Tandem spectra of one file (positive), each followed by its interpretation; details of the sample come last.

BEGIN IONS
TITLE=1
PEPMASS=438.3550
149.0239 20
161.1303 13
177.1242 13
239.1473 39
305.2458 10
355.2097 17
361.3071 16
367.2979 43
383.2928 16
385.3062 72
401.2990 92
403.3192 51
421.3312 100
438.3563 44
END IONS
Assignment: Neutral losses: H2O + NH3 to 403.3192. RT = 1.1 min

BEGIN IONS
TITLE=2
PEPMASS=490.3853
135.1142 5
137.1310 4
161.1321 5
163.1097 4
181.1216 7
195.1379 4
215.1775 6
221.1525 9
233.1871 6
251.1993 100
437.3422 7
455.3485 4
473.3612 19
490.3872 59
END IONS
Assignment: Tentative formulas, best first: C25H52N3O6+ 0.21. RT = 1.5 min

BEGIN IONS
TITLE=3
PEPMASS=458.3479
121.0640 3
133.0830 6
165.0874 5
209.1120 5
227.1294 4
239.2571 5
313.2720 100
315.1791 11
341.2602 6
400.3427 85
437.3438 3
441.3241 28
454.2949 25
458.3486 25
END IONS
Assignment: Ion formula C25H48NO6+; adduct and structure open. A better scan would help confirm this. RT = 1.6 min.
Peak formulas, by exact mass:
  458.3486 precursor
  441.3241 C25H45O6+ loss of NH3
  400.3427 C23H46NO4+ loss of C2H2O2
  315.1791 C16H27O6+
  313.2720 C19H37O3+

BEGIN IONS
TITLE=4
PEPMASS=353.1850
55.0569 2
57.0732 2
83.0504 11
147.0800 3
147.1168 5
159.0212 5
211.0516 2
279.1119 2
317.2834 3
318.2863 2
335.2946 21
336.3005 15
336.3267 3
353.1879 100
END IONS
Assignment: Fragments with one fitting formula: 147.1168 C11H15+, 83.0504 C5H7O+. RT = 2.1 min

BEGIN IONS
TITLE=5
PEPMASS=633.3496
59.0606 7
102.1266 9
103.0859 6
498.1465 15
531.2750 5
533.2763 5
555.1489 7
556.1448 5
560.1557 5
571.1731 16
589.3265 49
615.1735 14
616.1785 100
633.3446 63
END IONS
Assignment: Fragments with one fitting formula: 103.0859 C4H11N2O+, 102.1266 C6H16N+, 59.0606 C2H7N2+. RT = 2.8 min

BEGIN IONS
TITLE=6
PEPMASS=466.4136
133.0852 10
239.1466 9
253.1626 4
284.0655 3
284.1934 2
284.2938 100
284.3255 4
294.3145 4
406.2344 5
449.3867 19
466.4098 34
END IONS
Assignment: Neutral losses: NH3 to 449.3867. RT = 3.1 min

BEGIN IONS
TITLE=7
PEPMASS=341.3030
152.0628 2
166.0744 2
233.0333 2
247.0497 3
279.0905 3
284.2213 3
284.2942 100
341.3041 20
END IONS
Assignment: Tentative composition C21H41O3+. Another ion of the same compound would help confirm this. Much of the strong signal is not assigned to this ion. RT = 3.8 min

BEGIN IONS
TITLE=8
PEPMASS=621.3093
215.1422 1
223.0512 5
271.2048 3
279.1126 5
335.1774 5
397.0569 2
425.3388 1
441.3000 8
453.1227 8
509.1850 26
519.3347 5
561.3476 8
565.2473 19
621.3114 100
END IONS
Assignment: C33H51O7P2+; most likely C33H50O7P2 as [M+H]+. No structure assigned. RT = 5.1 min.
Candidates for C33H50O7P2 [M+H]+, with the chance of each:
  CC(C)(C)c1ccc(OP2OCC3(CO2)COP(=O)(Oc2ccc(C(C)(C)C)cc2C(C)(C)C)OC3)c(C(C)(C)C)c1: 0.30
  CC(C)(C)c1ccc(OP2(=O)OCC3(CO2)COP(=O)(c2ccc(C(C)(C)C)cc2C(C)(C)C)OC3)c(C(C)(C)C)c1 (in silico): 0.04
  not listed: 0.66
Peak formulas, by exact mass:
  621.3114 precursor
  565.2473 C29H43O7P2+ loss of C4H8
  509.1850 C25H35O7P2+
  453.1227 C21H27O7P2+
  425.3388 C29H45O2+
  397.0569 C17H19O7P2+
  271.2048 C19H27O+
  215.1422 C15H19O+

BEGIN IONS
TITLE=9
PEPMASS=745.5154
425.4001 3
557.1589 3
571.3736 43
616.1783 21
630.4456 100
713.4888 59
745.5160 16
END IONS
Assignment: Neutral losses: CH4O to 713.4888. Tentative formulas, best first: C44H74O7P+ 0.09. RT = 5.2 min

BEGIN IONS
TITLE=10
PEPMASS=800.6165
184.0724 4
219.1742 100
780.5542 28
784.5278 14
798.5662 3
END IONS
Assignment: Tentative composition C45H87NO8P+. Likely class: Glycerophospholipids. RT = 5.7 min.
Peak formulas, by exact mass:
  219.1742 C15H23O+
  184.0724 C5H15NO4P+

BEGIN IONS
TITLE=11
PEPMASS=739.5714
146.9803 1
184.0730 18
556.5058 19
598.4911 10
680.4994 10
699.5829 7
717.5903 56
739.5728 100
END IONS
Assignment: Tentative composition C40H81N2NaO6P+. RT = 5.8 min.
Peak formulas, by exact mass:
  739.5728 precursor
  680.4994 C37H72NNaO6P+ loss of C3H9N

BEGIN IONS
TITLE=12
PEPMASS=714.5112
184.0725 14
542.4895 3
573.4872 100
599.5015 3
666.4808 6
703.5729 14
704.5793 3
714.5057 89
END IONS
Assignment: Tentative composition C39H73NO8P+. RT = 5.9 min.
Peak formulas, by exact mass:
  714.5057 precursor
  666.4808 C38H69NO6P+ loss of CH4O2
  573.4872 C37H65O4+
  184.0725 C5H15NO4P+

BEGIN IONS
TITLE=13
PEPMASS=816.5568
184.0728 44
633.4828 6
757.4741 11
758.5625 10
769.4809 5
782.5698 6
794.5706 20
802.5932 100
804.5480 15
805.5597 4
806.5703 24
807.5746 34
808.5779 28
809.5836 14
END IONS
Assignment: Tentative composition C45H80NNaO8P+. Another ion of the same compound would help confirm this. RT = 6.1 min

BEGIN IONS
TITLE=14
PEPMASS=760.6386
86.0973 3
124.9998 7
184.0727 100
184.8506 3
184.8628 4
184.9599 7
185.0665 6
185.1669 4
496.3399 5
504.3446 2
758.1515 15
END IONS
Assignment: C42H87N3O6P+; most likely C42H83N2O6P as [M+NH4]+. No structure assigned. RT = 6.9 min.
Peak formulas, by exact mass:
  124.9998 C2H6O4P+

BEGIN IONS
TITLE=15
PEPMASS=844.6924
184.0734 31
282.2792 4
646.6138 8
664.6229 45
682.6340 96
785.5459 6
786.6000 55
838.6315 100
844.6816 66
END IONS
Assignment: Neutral losses: C6H10O5 to 682.6340, C6H12O6 to 664.6229. RT = 7.6 min

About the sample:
Organism or sample type: Mus musculus
Material: plasma
Treatment: maternal Western high-fat diet, no BPA
Time: 10 months
Title: Metabolomics Workbench ST000670 - GNPS - Exposure to high fat diets and bisphenol
Tags: Metabolomics Workbench, ST000670, MS analysis
